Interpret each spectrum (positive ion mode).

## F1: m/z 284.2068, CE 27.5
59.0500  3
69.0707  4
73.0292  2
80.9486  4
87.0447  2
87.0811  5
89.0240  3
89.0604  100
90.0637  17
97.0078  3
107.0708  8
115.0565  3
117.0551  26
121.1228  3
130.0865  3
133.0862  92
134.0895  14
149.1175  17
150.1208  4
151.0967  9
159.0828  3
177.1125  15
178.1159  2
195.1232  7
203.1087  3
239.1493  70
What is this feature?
Ion C12H30NO6+, likely [M+NH4]+ of C12H26O6; structure open. (p = 0.79). tR 45 s.
Assigned peaks: 239.1493 = C10H23O6+ | 195.1232 = C8H19O5+ | 151.0967 = C6H15O4+ | 149.1175 = C7H17O3+ | 133.0862 = C6H13O3+ | 117.0551 = C5H9O3+ | 107.0708 = C4H11O3+ | 89.0604 = C4H9O2+ | 87.0811 = C5H11O+

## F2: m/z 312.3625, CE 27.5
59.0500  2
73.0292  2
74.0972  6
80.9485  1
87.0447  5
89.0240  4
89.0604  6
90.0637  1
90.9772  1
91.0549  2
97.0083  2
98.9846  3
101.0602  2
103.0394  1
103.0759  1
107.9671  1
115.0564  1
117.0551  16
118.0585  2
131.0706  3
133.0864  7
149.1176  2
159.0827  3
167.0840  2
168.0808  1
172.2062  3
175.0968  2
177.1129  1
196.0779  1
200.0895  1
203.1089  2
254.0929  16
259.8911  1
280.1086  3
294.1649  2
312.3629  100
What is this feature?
Fragments with one fitting formula: 172.2062 C11H26N+, 103.0759 C5H11O2+, 103.0394 C4H7O3+, 101.0602 C5H9O2+, 91.0549 C7H7+, 89.0604 C4H9O2+, 89.0240 C3H5O3+, 87.0447 C4H7O2+, 74.0972 C4H12N+, 73.0292 C3H5O2+, 59.0500 C3H7O+. Commonly read as 89.0604 (polyethylene glycol unit), though other structures fit. Formula: undetermined. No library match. The spectrum may be mixed. tR 47 s.

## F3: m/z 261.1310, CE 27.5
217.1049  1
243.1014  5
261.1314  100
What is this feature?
Ion formula probably C10H22NaO6+. tR 47 s.

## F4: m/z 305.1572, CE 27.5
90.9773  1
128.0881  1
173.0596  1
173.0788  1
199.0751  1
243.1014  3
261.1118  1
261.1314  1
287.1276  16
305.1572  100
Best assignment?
The ion is C12H26NaO7+. tR 47 s.

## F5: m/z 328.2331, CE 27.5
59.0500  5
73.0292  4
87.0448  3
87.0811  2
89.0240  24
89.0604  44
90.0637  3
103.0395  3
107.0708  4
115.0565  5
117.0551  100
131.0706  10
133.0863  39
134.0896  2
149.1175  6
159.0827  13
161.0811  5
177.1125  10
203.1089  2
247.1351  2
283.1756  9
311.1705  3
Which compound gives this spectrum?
Ion formula probably C14H34NO7+. (p = 0.59) The spectrum may be mixed. tR 47 s.
Assigned peaks: 283.1756 = C12H27O7+ | 177.1125 = C8H17O4+ | 161.0811 = C7H13O4+ | 149.1175 = C7H17O3+ | 133.0863 = C6H13O3+ | 131.0706 = C6H11O3+ | 117.0551 = C5H9O3+ | 89.0604 = C4H9O2+ | 89.0240 = C3H5O3+ | 59.0500 = C3H7O+

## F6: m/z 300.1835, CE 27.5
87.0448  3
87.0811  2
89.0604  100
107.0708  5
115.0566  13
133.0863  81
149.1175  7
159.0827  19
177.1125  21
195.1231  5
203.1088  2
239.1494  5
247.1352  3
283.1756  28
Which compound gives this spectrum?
Ion C12H28NO7+, likely [M+NH4]+ of C12H24O7; structure open. What was isolated is the M+2 isotope of that ion. (p = 0.90) The spectrum may be mixed. tR 47 s.

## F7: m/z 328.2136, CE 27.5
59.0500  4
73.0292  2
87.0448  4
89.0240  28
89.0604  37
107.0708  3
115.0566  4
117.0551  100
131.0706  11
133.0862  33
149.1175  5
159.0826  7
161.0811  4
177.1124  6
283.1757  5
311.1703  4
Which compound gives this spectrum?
Fragments with one fitting formula: 149.1175 C7H17O3+, 131.0706 C6H11O3+, 117.0551 C5H9O3+, 89.0604 C4H9O2+, 89.0240 C3H5O3+. Commonly read as 89.0604 (polyethylene glycol unit), though other structures fit. Ranked ion formulas (unconfirmed): C17H30NO5+ (score 0.13, explains 83%). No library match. The spectrum may be mixed. tR 48 s.

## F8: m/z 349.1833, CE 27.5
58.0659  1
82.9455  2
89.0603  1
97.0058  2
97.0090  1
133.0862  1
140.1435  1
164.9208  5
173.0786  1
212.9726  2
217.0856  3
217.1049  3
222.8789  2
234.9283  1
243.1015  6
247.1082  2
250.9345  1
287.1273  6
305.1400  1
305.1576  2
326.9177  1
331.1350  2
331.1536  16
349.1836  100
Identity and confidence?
The ion is C14H30NaO8+. tR 48 s.

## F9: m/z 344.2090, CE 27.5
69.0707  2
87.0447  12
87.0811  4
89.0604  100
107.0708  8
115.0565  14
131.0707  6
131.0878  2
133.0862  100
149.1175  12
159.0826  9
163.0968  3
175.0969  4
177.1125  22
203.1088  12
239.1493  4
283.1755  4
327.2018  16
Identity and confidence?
Ion formula probably C14H32NO8+. What was isolated is the M+2 isotope of that ion. (p = 0.71) The spectrum may be mixed. tR 48 s.

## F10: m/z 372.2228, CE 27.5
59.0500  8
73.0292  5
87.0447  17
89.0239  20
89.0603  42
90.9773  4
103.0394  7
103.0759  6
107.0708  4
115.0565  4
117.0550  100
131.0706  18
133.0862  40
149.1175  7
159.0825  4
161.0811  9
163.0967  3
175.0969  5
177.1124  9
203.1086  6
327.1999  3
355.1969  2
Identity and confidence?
Likely COC(=O)COCCOCCOCCOCCOCCOCCO (C15H30O9, [M+NH4]+). Likely class: Carboxylic acids and derivatives. (p = 0.71) The spectrum may be mixed. tR 49 s.
Assigned peaks: 203.1086 = C13H15O2+ | 177.1124 = C8H17O4+ | 175.0969 = C8H15O4+ | 161.0811 = C7H13O4+ | 149.1175 = C7H17O3+ | 133.0862 = C6H13O3+ | 131.0706 = C6H11O3+ | 117.0550 = C5H9O3+ | 103.0759 = C5H11O2+ | 103.0394 = C4H7O3+ | 89.0603 = C4H9O2+ | 89.0239 = C3H5O3+ | 87.0447 = C4H7O2+ | 73.0292 = C3H5O2+ | 59.0500 = C3H7O+
Chance of each structure for C15H30O9 [M+NH4]+: COC(=O)COCCOCCOCCOCCOCCOCCO (0.71) | O=C(O)CCOCCOCCOCCOCCOCCOCCO (0.05) | other (0.24)

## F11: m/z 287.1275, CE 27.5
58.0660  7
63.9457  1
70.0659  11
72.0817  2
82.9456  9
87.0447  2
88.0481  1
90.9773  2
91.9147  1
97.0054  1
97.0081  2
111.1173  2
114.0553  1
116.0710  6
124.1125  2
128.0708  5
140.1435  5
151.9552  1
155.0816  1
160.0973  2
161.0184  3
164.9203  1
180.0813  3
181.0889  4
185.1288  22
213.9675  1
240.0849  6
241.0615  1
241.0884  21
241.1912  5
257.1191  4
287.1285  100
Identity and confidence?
Fragments with one fitting formula: 140.1435 C9H18N+, 124.1125 C8H14N+, 116.0710 C5H10NO2+, 114.0553 C5H8NO2+, 111.1173 C8H15+, 87.0447 C4H7O2+, 72.0817 C4H10N+, 70.0659 C4H8N+, 58.0660 C3H8N+. Commonly read as 70.0659 (proline immonium), though other structures fit. Formula: undetermined. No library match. The spectrum may be mixed. tR 49 s.

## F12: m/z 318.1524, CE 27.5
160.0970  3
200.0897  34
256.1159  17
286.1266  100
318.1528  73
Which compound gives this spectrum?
Neutral losses: CH4O to 286.1266. Ranked ion formulas (unconfirmed): C12H25NNaO7+ (score 0.59, explains 100%). Top candidate: [M+Na]+ of C12H25NO7. If C12H25NNaO7+: fragments: 286.1266 C11H21NNaO6+, 256.1159 C10H19NNaO5+, 200.0897 C7H15NNaO4+. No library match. tR 50 s.

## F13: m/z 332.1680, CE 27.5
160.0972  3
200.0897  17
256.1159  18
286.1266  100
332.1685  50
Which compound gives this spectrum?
Ion formula probably C13H27NNaO7+. This ion alone may not settle the call. (p = 0.88). tR 50 s.
Assigned peaks: 332.1685 = C13H27NNaO7+ (precursor) | 286.1266 = C11H21NNaO6+ | 256.1159 = C10H19NNaO5+ | 200.0897 = C7H15NNaO4+

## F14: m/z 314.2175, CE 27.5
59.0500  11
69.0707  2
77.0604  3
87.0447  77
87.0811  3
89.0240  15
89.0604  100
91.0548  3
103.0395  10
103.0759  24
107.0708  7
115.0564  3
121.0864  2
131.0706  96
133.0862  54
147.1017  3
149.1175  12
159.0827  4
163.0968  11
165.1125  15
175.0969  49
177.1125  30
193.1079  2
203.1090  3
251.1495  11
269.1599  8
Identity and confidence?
Ion C13H32NO7+, likely [M+NH4]+ of C13H28O7; structure open. Likely class: Organooxygen compounds. (p = 0.74). tR 50 s.
Assigned peaks: 269.1599 = C11H25O7+ | 251.1495 = C11H23O6+ | 165.1125 = C7H17O4+ | 163.0968 = C7H15O4+ | 149.1175 = C7H17O3+ | 133.0862 = C6H13O3+ | 131.0706 = C6H11O3+ | 107.0708 = C4H11O3+ | 103.0759 = C5H11O2+ | 103.0395 = C4H7O3+ | 89.0604 = C4H9O2+ | 89.0240 = C3H5O3+ | 87.0447 = C4H7O2+ | 59.0500 = C3H7O+

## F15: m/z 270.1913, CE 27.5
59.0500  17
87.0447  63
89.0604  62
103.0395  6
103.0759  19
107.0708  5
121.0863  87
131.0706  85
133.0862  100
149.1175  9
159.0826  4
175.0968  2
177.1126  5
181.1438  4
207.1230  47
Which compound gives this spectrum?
Ion C11H28NO6+, likely [M+NH4]+ of C11H24O6; structure open. Likely class: Organooxygen compounds. (p = 0.89). tR 50 s.
Assigned peaks: 207.1230 = C9H19O5+ | 177.1126 = C8H17O4+ | 149.1175 = C7H17O3+ | 133.0862 = C6H13O3+ | 131.0706 = C6H11O3+ | 121.0863 = C5H13O3+ | 107.0708 = C4H11O3+ | 103.0759 = C5H11O2+ | 103.0395 = C4H7O3+ | 89.0604 = C4H9O2+ | 87.0447 = C4H7O2+ | 59.0500 = C3H7O+

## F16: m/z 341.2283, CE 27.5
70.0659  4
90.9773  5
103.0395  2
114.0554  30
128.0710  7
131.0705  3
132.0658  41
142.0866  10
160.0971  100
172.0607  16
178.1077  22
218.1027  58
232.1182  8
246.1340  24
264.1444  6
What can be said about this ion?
Ion formula probably C14H33N2O7+. This ion alone may not settle the call. (p = 0.82). tR 51 s.
Assigned peaks: 264.1444 = C11H22NO6+ | 246.1340 = C11H20NO5+ | 178.1077 = C7H16NO4+ | 172.0607 = C7H10NO4+ | 160.0971 = C7H14NO3+ | 142.0866 = C7H12NO2+ | 132.0658 = C5H10NO3+ | 128.0710 = C6H10NO2+ | 114.0554 = C5H8NO2+ | 70.0659 = C4H8N+

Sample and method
Sample origin: Homo sapiens
MS platform: Thermo Q Exactive Orbitrap
Method: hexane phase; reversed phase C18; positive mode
Material: Adipocyte spheroids
Time: day 12
Extract: hexane phase
Treatment: adipogenic differentiation cocktail
Strain: TERT-hWA
Data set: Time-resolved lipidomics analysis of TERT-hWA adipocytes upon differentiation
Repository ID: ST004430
